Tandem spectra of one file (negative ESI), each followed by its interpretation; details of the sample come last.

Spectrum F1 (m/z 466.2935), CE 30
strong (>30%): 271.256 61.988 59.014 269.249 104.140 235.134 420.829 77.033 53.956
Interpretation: Composition C22H45NO7P-; not identified further. This scan alone may not settle the call. tR 3.7 min.
Peak formulas, by exact mass: m/z 59.014 C2H3O2- | m/z 235.134 C14H19O3- | m/z 269.249 C17H33O2-

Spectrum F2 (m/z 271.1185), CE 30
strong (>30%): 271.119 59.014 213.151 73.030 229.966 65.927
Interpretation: Tentative composition C13H19O6-. The spectrum may be mixed. tR 3.6 min.
Peak formulas, by exact mass: m/z 59.014 C2H3O2- | m/z 73.030 C3H5O2- | m/z 271.119 C13H19O6- (precursor)

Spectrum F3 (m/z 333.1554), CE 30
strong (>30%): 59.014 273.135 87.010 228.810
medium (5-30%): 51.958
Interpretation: Tentative composition C15H25O8-. tR 3.7 min.
Peak formulas, by exact mass: m/z 59.014 C2H3O2- | m/z 87.010 C3H3O3- | m/z 273.135 C13H21O6- loss of C2H4O2

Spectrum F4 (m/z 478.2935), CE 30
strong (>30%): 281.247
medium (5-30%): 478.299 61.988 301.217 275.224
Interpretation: Tentative composition C23H45NO7P-. tR 3.6 min.

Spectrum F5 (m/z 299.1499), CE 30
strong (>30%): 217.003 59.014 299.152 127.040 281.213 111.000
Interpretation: Tentative composition C15H23O6-. Another ion of the same compound would help confirm this. The spectrum may be mixed. tR 3.6 min.

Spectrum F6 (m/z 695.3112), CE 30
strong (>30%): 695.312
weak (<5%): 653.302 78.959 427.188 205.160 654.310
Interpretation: Precursor loses C2H2O to 653.302. Ranked ion formulas (unconfirmed): C35H53O10P2-, score 0.67. Top candidate: [M-H]- of C35H54O10P2. Under C35H53O10P2-: peaks explained: 653.302 C33H51O9P2-, 427.188 C21H32O7P-, 205.160 C14H21O-, 78.959 O3P-. tR 3.7 min.

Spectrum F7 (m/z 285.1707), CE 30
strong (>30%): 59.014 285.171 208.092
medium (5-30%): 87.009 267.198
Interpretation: Tentative composition C15H25O5-. The spectrum may be mixed. tR 3.7 min.
Peak formulas, by exact mass: m/z 59.014 C2H3O2- | m/z 87.009 C3H3O3- | m/z 285.171 C15H25O5- (precursor)

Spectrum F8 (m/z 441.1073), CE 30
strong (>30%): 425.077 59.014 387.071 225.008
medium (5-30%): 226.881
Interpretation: Tentative composition C20H18ClN6O4-. This scan alone may not settle the call. The spectrum may be mixed. tR 3.7 min.
Peak formulas, by exact mass: m/z 59.014 C2H3O2- | m/z 225.008 C9H6ClN2O3- | m/z 425.077 C19H14ClN6O4- loss of CH4
Structure candidates for C20H18N6O4 [M+Cl]-, most likely first: 0.29 CC(=O)OCCN(CCC#N)c1ccc(N=Nc2ccc([N+](=O)[O-])cc2C#N)cc1 | 0.71 none of these

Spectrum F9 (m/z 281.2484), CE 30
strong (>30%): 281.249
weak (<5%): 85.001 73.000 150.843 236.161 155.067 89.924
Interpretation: Composition C18H33O2-; not identified further. This scan alone may not settle the call. tR 3.7 min.

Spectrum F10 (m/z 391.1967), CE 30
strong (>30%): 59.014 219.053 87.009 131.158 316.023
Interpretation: Tentative composition C18H31O9-. This scan alone may not settle the call. The spectrum may be mixed. tR 3.6 min.

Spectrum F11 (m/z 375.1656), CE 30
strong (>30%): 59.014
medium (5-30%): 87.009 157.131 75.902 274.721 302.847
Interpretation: Tentative composition C17H27O9-. tR 3.6 min.
Peak formulas, by exact mass: m/z 59.014 C2H3O2- | m/z 87.009 C3H3O3-

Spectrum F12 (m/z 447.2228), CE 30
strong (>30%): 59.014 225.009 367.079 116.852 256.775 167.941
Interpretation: Tentative composition C21H35O10-. Much of the strong signal is not assigned to this ion. tR 3.6 min.

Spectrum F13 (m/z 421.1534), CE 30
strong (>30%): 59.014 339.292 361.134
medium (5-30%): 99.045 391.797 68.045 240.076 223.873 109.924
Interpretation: Precursor loses C2H4O2 to 361.134. The spectrum may be mixed. tR 3.6 min.

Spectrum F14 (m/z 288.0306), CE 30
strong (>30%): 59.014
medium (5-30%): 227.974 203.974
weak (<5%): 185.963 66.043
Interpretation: Ranked ion formulas (unconfirmed): C11H12Cl2N3O2-, score 0.65. Top candidate: [M-H]- of C11H13Cl2N3O2. Under C11H12Cl2N3O2-: fragment formulas: 227.974 C8H4Cl2N3O-, 203.974 C6H4Cl2N3O-, 59.014 C2H3O2-. The spectrum may be mixed. tR 3.6 min.

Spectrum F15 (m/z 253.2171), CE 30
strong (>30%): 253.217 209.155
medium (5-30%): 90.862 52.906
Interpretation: C16H29O2-; most likely C16H30O2 as [M-H]-. No structure assigned. tR 3.6 min.
Peak formulas, by exact mass: m/z 209.155 C13H21O2- loss of C3H8 | m/z 253.217 C16H29O2- (precursor)

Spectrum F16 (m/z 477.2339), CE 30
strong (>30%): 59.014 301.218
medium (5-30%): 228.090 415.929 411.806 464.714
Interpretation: Composition C22H37O11-; not identified further. This scan alone may not settle the call. The spectrum may be mixed. tR 3.6 min.
Peak formulas, by exact mass: m/z 59.014 C2H3O2- | m/z 301.218 C20H29O2-

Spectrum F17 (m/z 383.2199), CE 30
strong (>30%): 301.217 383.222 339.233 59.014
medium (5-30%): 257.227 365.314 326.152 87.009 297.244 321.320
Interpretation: Unknown. The spectrum may be mixed. tR 3.7 min.

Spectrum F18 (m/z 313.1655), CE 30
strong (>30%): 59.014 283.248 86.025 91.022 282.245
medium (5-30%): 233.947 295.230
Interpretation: Tentative composition C16H25O6-. This scan alone may not settle the call. Much of the strong signal is not assigned to this ion. The spectrum may be mixed. tR 3.6 min.

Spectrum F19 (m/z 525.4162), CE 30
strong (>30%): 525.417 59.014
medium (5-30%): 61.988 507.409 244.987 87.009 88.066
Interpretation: Tentative composition C31H57O6-. This scan alone may not settle the call. tR 3.7 min.

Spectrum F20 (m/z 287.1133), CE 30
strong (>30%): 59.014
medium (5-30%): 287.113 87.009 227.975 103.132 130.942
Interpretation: Tentative composition C13H19O7-. The spectrum may be mixed. tR 3.6 min.
Peak formulas, by exact mass: m/z 59.014 C2H3O2- | m/z 87.009 C3H3O3- | m/z 287.113 C13H19O7- (precursor)

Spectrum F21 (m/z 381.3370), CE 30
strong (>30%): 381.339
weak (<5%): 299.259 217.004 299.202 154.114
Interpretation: Composition C24H45O3-; not identified further. tR 3.7 min.

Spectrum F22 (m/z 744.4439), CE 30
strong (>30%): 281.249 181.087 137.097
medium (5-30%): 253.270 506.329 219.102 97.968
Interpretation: Likely the lipid PC 30:4;O3 (C38H68NO11P, [M-H]-). tR 3.7 min.
Peak formulas, by exact mass: m/z 137.097 C9H13O- | m/z 181.087 C10H13O3- | m/z 219.102 C13H15O3- | m/z 281.249 C18H33O2-

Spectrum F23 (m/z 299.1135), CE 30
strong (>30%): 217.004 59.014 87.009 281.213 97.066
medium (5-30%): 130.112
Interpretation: Composition C14H19O7-; not identified further. This scan alone may not settle the call. The spectrum may be mixed. tR 3.6 min.
Peak formulas, by exact mass: m/z 59.014 C2H3O2- | m/z 87.009 C3H3O3- | m/z 97.066 C6H9O-

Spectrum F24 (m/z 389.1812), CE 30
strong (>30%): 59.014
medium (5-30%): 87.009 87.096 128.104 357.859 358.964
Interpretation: Tentative composition C18H29O9-. The spectrum may be mixed. tR 3.6 min.
Peak formulas, by exact mass: m/z 59.014 C2H3O2- | m/z 87.009 C3H3O3-

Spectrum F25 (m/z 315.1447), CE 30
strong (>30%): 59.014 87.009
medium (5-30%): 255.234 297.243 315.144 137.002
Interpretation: Tentative composition C15H23O7-. This scan alone may not settle the call. The spectrum may be mixed. tR 3.6 min.
Peak formulas, by exact mass: m/z 59.014 C2H3O2- | m/z 87.009 C3H3O3- | m/z 315.144 C15H23O7- (precursor)

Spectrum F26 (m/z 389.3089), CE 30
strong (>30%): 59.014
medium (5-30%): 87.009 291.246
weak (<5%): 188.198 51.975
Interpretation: Composition C21H42NO5-; not identified further. What was isolated is the M+1 isotope of that ion. The spectrum may be mixed. tR 3.7 min.

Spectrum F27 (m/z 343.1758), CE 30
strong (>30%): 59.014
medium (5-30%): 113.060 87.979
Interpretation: C17H27O7-; most likely C17H28O7 as [M-H]-. No structure assigned. The spectrum may be mixed. tR 3.6 min.
Peak formulas, by exact mass: m/z 59.014 C2H3O2- | m/z 113.060 C6H9O2-

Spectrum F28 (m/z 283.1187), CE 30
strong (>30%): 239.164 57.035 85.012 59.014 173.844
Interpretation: Tentative composition C14H19O6-. This scan alone may not settle the call. The spectrum may be mixed. tR 3.6 min.

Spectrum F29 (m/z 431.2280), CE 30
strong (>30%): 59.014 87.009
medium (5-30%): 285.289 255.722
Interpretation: Tentative composition C21H35O9-. The spectrum may be mixed. tR 3.6 min.
Peak formulas, by exact mass: m/z 59.014 C2H3O2- | m/z 87.009 C3H3O3-

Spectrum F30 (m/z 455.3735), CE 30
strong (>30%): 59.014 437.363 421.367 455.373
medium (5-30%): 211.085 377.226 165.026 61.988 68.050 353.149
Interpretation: Composition C27H51O5-; not identified further. This scan alone may not settle the call. tR 3.6 min.

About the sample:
Organism or sample type: Caenorhabditis elegans
Instrument: Thermo Orbitrap ID-X Tribrid
Study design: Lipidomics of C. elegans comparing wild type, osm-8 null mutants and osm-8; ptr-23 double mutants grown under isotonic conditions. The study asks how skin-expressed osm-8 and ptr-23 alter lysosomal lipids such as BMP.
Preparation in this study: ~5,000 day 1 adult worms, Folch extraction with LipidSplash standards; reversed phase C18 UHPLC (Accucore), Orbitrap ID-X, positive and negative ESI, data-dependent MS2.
This injection: time: day 1 adult; medium: NGM plates with OP50, 51 mM NaCl; material: whole worms (day 1 adults); genotype: osm-8(dr170) mutant; method: negative mode lipidomics, C18
Dataset: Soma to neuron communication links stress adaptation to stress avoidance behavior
